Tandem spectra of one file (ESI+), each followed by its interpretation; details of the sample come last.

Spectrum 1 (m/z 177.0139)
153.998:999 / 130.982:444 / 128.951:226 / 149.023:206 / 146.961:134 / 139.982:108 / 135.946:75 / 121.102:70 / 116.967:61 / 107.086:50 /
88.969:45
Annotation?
Reads as inorganic or metal-containing ion. It comes off at 500 s.

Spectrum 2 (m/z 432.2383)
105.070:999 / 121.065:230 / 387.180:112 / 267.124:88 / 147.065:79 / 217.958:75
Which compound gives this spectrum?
Ion formula probably C24H34NO6+. It comes off at 501 s.
Peak assignments: m/z 105.070 C8H9+ | m/z 121.065 C8H9O+ | m/z 147.065 C6H11O4+ | m/z 267.124 C14H19O5+ | m/z 387.180 C22H27O6+

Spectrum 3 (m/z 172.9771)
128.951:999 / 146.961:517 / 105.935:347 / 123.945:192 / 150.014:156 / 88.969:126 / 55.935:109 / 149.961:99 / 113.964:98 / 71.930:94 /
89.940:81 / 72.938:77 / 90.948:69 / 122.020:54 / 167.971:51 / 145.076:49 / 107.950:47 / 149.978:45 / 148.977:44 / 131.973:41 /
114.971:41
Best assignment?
Reads as inorganic or metal-containing ion. It comes off at 504 s.

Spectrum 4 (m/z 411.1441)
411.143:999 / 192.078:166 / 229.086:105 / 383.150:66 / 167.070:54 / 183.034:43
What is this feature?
C23H23O7+; most likely C23H22O7 as [M+H]+. No structure assigned. It comes off at 505 s.
Peak assignments: m/z 167.070 C9H11O3+ | m/z 192.078 C11H12O3+• | m/z 229.086 C14H13O3+ | m/z 383.150 C22H23O6+ | m/z 411.143 C23H23O7+ (precursor)
Structure candidates for C23H22O7 [M+H]+, most likely first: 0.30 alpha-Toxicarol, COc1cc2c(cc1OC)C1C(=O)c3c(O)cc4c(c3OC1CO2)C=CC(C)(C)O4 | 0.19 Sumatrol, C=C(C)C1Cc2c(cc(O)c3c2OC2COc4cc(OC)c(OC)cc4C2C3=O)O1 | 0.06 C=C(C)C(=O)Cc1c(O)ccc2c1OC1COc3cc(OC)c(OC)cc3C1C2=O | 0.05 Amorphigenin, C=C(CO)C1Cc2c(ccc3c2OC2COc4cc(OC)c(OC)cc4C2C3=O)O1 | 0.05 COc1cc2c(cc1OC)C1C(=O)c3c(cc4c(c3O)C=CC(C)(C)O4)OC1CO2 | 0.35 none of these

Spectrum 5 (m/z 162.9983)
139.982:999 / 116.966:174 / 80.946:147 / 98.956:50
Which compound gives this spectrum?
Reads as inorganic or metal-containing ion. It comes off at 507 s.

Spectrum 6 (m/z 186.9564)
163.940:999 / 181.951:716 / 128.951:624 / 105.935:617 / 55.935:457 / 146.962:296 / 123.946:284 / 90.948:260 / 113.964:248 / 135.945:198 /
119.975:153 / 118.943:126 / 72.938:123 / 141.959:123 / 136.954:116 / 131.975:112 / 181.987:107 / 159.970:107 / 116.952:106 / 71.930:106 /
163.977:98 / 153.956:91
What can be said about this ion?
Reads as inorganic or metal-containing ion. It comes off at 514 s.

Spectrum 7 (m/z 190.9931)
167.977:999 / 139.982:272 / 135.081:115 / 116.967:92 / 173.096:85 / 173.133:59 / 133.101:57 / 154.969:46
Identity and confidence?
Reads as inorganic or metal-containing ion. It comes off at 521 s.

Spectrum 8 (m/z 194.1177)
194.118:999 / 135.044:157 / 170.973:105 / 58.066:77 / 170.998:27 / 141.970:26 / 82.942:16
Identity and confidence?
C11H16NO2+; most likely C11H15NO2 as [M+H]+. No structure assigned. This scan alone may not settle the call. It comes off at 526 s.
Peak assignments: m/z 58.066 C3H8N+ | m/z 135.044 C8H7O2+ | m/z 194.118 C11H16NO2+ (precursor)
Structure candidates for C11H15NO2 [M+H]+, most likely first: 0.12 1,3-Benzodioxolylbutanamine, CCC(N)Cc1ccc2c(c1)OCO2 | 0.88 none of these

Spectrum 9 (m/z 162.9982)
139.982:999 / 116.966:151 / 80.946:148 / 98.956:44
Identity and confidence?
Reads as inorganic or metal-containing ion. It comes off at 533 s.

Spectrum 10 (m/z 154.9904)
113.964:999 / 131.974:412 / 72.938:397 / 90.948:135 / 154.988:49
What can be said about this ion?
Reads as inorganic or metal-containing ion. It comes off at 534 s.

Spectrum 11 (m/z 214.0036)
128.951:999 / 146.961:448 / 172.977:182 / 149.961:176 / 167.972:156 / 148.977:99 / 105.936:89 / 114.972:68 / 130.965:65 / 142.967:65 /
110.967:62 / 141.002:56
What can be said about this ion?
Reads as inorganic or metal-containing ion. It comes off at 536 s.

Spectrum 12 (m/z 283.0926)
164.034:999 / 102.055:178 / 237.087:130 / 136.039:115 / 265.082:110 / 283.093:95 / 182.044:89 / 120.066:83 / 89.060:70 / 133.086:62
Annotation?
[M+H]+ of C12H14N2O6; a weak lead is N-(3-formamido-2-hydroxybenzoyl)-l-threonine, CC(O)C(NC(=O)c1cccc(NC=O)c1O)C(=O)O or something close to it. It comes off at 539 s.
Peak assignments: m/z 89.060 C4H9O2+ | m/z 102.055 C4H8NO2+ | m/z 120.066 C4H10NO3+ | m/z 136.039 C7H6NO2+ | m/z 164.034 C8H6NO3+ | m/z 182.044 C8H8NO4+ | m/z 237.087 C11H13N2O4+ | m/z 265.082 C12H13N2O5+ | m/z 283.093 C12H15N2O6+ (precursor)
Structure candidates for C12H14N2O6 [M+H]+, most likely first: 0.29 N-(3-formamido-2-hydroxybenzoyl)-l-threonine, CC(O)C(NC(=O)c1cccc(NC=O)c1O)C(=O)O | 0.11 COC(=O)C(CO)NC(=O)c1cccc(NC=O)c1O | 0.04 CC(OC(=O)c1cccc(NC=O)c1O)C(N)C(=O)O (in silico) | 0.56 none of these

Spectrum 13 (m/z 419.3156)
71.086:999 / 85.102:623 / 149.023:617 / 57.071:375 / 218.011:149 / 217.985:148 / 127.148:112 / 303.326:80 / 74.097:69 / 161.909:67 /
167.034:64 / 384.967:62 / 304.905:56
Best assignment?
C26H43O4+; most likely C26H42O4 as [M+H]+. No structure assigned. It comes off at 540 s.
Peak assignments: m/z 57.071 C4H9+ | m/z 71.086 C5H11+ | m/z 85.102 C6H13+ | m/z 127.148 C9H19+ | m/z 149.023 C8H5O3+ | m/z 167.034 C8H7O4+
Structure candidates for C26H42O4 [M+H]+, most likely first: 0.30 Diisononyl phthalate, CC(C)CCCCCCOC(=O)c1ccccc1C(=O)OCCCCCCC(C)C | 0.05 Bis(3,5,5-trimethylhexyl) phthalate, CC(CCOC(=O)c1ccccc1C(=O)OCCC(C)CC(C)(C)C)CC(C)(C)C | 0.03 bis(2,4-dimethylheptyl) benzene-1,2-dicarboxylate, CCCC(C)CC(C)COC(=O)c1ccccc1C(=O)OCC(C)CC(C)CCC | 0.62 none of these

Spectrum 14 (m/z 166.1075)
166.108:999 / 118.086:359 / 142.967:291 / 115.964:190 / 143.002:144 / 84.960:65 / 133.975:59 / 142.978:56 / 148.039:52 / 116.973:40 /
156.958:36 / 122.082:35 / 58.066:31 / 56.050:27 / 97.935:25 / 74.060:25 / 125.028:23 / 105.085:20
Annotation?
The ion is C6H16NO4+. It comes off at 541 s.

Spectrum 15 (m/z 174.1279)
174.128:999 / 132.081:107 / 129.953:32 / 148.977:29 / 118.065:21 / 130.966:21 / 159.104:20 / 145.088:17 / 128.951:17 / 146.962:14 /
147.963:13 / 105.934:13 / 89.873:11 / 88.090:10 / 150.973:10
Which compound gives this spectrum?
[M+H]+ of C12H15N; a weak lead is 2,2,4-Trimethyl-1,2-dihydroquinoline, CC1=CC(C)(C)Nc2ccccc21 or something close to it. It comes off at 543 s.
Peak assignments: m/z 118.065 C8H8N+ | m/z 132.081 C9H10N+ | m/z 145.088 C10H11N+• | m/z 159.104 C11H13N+• | m/z 174.128 C12H16N+ (precursor)
Structure candidates for C12H15N [M+H]+, most likely first: 0.36 2,2,4-Trimethyl-1,2-dihydroquinoline, CC1=CC(C)(C)Nc2ccccc21 | 0.64 none of these

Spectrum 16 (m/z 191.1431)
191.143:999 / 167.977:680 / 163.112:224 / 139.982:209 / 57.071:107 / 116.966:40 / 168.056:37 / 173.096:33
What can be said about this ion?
The ion is C13H19O+. This scan alone may not settle the call. It comes off at 544 s.

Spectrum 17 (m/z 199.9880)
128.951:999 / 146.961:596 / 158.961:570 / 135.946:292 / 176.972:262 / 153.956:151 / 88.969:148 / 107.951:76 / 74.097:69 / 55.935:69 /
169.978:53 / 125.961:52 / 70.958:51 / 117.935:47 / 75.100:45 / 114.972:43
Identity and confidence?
Reads as inorganic or metal-containing ion. It comes off at 546 s.

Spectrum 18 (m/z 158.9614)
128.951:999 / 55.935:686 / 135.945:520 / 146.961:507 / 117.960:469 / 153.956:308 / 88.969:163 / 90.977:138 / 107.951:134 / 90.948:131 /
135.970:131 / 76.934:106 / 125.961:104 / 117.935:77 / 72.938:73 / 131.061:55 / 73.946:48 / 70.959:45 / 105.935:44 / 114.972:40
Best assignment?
Reads as inorganic or metal-containing ion. It comes off at 550 s.

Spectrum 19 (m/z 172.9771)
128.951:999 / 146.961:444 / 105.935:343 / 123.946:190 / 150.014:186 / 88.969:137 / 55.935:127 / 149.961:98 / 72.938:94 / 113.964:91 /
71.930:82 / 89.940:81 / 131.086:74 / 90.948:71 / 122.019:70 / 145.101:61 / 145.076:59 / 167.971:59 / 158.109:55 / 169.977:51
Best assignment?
Reads as inorganic or metal-containing ion. It comes off at 552 s.

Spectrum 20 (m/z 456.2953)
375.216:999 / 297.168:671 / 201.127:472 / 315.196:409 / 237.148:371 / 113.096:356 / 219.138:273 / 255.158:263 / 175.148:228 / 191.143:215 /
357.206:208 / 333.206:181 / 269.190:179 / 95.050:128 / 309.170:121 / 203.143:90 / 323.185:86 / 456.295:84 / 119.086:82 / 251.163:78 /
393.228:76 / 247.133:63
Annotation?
[M+NH4]+ of C24H38O7; a weak lead is C=CC1(C)CC(=O)C2(O)C(C)(O1)C(OC(=O)CCC)C(O)C1C(C)(C)CCC(O)C12C or something close to it. It comes off at 552 s.
Peak assignments: m/z 95.050 C6H7O+ | m/z 113.096 C7H13O+ | m/z 119.086 C9H11+ | m/z 175.148 C13H19+ | m/z 191.143 C13H19O+ | m/z 201.127 C14H17O+ | m/z 203.143 C14H19O+ | m/z 219.138 C14H19O2+ | m/z 237.148 C14H21O3+ | m/z 247.133 C15H19O3+ | m/z 255.158 C14H23O4+ | m/z 309.170 C17H25O5+ | m/z 357.206 C22H29O4+ | m/z 375.216 C22H31O5+ | m/z 393.228 C22H33O6+ | m/z 456.295 C24H42NO7+ (precursor)

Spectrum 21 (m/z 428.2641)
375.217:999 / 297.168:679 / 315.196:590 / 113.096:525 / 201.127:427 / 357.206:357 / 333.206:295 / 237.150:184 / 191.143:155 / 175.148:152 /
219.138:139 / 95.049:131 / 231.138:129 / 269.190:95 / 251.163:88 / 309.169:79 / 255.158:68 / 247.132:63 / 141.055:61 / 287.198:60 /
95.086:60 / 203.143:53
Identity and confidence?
[M+NH4]+ of C22H34O7; a weak lead is Forskolin, C=CC1(C)CC(=O)C2(O)C(C)(O1)C(OC(C)=O)C(O)C1C(C)(C)CCC(O)C12C or something close to it. It comes off at 554 s.
Peak assignments: m/z 95.049 C6H7O+ | m/z 95.086 C7H11+ | m/z 113.096 C7H13O+ | m/z 141.055 C7H9O3+ | m/z 175.148 C13H19+ | m/z 191.143 C13H19O+ | m/z 201.127 C14H17O+ | m/z 203.143 C14H19O+ | m/z 219.138 C14H19O2+ | m/z 231.138 C15H19O2+ | m/z 237.150 C14H21O3+ | m/z 255.158 C14H23O4+ | m/z 269.190 C19H25O+ | m/z 315.196 C20H27O3+ | m/z 333.206 C20H29O4+ | m/z 357.206 C22H29O4+ | m/z 375.217 C22H31O5+
Structure candidates for C22H34O7 [M+NH4]+, most likely first: 0.18 Forskolin, C=CC1(C)CC(=O)C2(O)C(C)(O1)C(OC(C)=O)C(O)C1C(C)(C)CCC(O)C12C | 0.05 Isoforskolin, C=CC1(C)CC(=O)C2(O)C(C)(O1)C(O)C(OC(C)=O)C1C(C)(C)CCC(O)C12C | 0.03 C=CC1(C)CC(=O)C2(O)C3(C)C(O)CCC(C)(C)C3C(O)C(O)(C(C)=O)C2(C)O1 | 0.74 none of these

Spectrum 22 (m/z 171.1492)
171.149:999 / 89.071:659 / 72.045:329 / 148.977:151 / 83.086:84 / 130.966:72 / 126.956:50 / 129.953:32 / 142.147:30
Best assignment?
C9H19N2O+; most likely C9H18N2O as [M+H]+. No structure assigned. It comes off at 555 s.
Peak assignments: m/z 72.045 C3H6NO+ | m/z 83.086 C6H11+ | m/z 89.071 C3H9N2O+ | m/z 171.149 C9H19N2O+ (precursor)
Structure candidates for C9H18N2O [M+H]+, most likely first: 0.49 3-Cyclohexyl-1,1-dimethylurea, CN(C)C(=O)NC1CCCCC1 | 0.51 none of these

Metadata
Instrument: Q Exactive HF
Preparation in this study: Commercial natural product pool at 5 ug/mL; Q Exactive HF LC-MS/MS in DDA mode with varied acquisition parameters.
Dose: 5 ug/mL
Material: commercial natural products pool
Method: DDA, NCE 20
Project: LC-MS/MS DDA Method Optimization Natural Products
